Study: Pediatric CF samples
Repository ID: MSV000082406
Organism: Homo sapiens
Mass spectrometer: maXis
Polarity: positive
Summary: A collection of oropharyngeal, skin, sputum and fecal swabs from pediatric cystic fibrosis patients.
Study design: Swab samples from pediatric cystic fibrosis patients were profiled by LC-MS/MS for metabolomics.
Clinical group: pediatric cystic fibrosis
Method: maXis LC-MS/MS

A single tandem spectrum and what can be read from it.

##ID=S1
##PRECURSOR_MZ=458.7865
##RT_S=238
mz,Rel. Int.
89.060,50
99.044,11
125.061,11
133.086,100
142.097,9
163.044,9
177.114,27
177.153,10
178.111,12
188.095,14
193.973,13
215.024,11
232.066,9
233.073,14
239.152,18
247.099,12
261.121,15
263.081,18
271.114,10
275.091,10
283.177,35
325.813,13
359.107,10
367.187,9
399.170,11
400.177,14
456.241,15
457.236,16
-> Fragments with one fitting formula: 142.097 C6H12N3O+, 133.086 C6H13O3+, 99.044 C5H7O2+, 89.060 C4H9O2+.
